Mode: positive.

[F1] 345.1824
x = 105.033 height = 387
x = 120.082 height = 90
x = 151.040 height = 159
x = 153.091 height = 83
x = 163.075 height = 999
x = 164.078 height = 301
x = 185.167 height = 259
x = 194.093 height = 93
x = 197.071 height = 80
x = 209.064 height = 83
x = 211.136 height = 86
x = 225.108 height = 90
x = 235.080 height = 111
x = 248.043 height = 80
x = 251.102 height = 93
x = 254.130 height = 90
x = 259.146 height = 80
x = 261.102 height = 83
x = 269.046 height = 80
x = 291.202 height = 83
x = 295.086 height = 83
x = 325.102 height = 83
Best ion formula, uncertain: C19H25N2O4+. tR 2.6 min.
Peak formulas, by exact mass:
  105.033 C7H5O+
  153.091 C9H13O2+ loss of C10H12N2O2
  163.075 C10H11O2+ loss of C9H14N2O2
  197.071 C12H9N2O+ loss of C7H16O3
  251.102 C12H15N2O4+ loss of C7H10
  261.102 C17H13N2O+ loss of C2H12O3

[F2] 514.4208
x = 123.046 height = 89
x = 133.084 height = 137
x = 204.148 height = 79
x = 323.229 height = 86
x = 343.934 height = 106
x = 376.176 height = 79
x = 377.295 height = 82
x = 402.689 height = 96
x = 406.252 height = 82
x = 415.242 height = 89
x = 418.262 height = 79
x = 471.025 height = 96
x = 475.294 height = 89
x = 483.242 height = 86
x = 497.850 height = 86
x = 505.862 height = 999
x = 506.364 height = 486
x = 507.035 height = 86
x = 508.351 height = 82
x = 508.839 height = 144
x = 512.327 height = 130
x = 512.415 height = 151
Best ion formula, uncertain: C26H58NO8+. The selected precursor is its M+2 isotope peak. tR 6.5 min.

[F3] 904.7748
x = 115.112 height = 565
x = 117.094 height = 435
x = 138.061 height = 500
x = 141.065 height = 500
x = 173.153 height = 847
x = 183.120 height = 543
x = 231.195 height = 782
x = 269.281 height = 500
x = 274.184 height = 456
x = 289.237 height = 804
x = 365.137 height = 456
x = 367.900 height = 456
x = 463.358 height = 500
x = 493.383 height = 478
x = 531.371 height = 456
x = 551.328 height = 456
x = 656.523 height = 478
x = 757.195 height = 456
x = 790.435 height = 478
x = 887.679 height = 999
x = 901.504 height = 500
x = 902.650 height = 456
Best ion formula, uncertain: C59H102NO5+. tR 7.9 min.

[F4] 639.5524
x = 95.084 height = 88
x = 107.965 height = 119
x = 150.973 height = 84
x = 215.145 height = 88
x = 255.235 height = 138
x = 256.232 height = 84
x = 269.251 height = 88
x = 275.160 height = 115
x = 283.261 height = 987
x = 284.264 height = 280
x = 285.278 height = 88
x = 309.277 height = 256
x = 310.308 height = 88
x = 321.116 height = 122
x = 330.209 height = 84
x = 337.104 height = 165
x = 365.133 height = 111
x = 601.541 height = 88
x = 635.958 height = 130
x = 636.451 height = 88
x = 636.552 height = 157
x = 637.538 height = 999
Best ion formula, uncertain: C39H75O6+. tR 9.5 min.

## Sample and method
Organism or sample type: Homo sapiens
Mass spectrometer: maXis
Material: skin swab
Study: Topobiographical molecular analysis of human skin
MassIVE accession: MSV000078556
